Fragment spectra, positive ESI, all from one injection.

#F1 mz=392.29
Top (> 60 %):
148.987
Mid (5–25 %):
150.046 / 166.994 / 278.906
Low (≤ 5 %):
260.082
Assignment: Reads as siloxane background ion. A better scan would help confirm this. Confidence 0.93. tR 115 s.

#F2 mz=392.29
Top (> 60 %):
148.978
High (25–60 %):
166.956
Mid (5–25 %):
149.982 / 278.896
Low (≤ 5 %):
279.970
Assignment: Reads as siloxane background ion. A better scan would help confirm this. Confidence 0.93. tR 116 s.

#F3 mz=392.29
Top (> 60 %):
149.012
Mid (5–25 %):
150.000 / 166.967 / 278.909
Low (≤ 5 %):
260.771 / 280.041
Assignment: Reads as siloxane background ion. A better scan would help confirm this. Confidence 0.93. tR 118 s.

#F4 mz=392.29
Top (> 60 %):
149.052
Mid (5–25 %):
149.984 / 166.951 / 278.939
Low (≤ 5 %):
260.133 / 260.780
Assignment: Reads as siloxane background ion. A better scan would help confirm this. Confidence 0.93. tR 119 s.

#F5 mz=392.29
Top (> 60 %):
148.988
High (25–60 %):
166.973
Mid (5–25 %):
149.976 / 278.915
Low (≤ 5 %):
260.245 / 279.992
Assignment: Reads as siloxane background ion. A better scan would help confirm this. Confidence 0.93. tR 120 s.

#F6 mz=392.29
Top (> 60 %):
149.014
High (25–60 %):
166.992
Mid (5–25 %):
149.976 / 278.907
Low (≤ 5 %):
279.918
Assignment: Reads as siloxane background ion. A better scan would help confirm this. Confidence 0.93. tR 136 s.

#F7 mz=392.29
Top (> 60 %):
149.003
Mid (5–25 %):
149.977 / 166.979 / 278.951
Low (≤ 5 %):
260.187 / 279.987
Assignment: Reads as siloxane background ion. A better scan would help confirm this. Confidence 0.93. tR 137 s.

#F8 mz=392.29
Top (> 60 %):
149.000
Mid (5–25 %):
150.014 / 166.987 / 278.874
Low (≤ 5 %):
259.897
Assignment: Reads as siloxane background ion. A better scan would help confirm this. Confidence 0.93. tR 138 s.

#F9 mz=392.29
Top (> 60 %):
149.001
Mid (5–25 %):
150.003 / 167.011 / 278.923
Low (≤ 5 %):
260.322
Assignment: Reads as siloxane background ion. A better scan would help confirm this. Confidence 0.93. tR 139 s.

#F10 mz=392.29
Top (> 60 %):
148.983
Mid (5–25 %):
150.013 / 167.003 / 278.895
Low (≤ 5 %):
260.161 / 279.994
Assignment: Reads as siloxane background ion. A better scan would help confirm this. Confidence 0.93. tR 141 s.

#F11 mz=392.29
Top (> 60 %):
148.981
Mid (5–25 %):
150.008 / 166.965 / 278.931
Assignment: Reads as siloxane background ion. A better scan would help confirm this. Confidence 0.93. tR 142 s.

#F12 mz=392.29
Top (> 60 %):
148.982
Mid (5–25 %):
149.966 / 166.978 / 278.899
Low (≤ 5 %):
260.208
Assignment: Reads as siloxane background ion. A better scan would help confirm this. Confidence 0.93. tR 143 s.

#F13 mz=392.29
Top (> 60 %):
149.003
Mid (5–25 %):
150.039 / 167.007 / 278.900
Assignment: Reads as siloxane background ion. A better scan would help confirm this. Confidence 0.93. tR 145 s.

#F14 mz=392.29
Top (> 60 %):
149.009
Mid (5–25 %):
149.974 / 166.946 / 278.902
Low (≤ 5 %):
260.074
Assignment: Reads as siloxane background ion. A better scan would help confirm this. Confidence 0.93. tR 146 s.

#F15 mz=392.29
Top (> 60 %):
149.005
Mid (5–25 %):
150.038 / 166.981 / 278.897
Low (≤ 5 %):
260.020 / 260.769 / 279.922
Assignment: Reads as siloxane background ion. A better scan would help confirm this. Confidence 0.93. tR 147 s.

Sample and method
Source: Thalassiosira pseudonana
Instrument: Thermo Scientific LTQ FT Ultra
Sample metadata: extract: 90:10 water:acetonitrile; method: reverse phase LC, LTQ FT Ultra, ESI positive
Project: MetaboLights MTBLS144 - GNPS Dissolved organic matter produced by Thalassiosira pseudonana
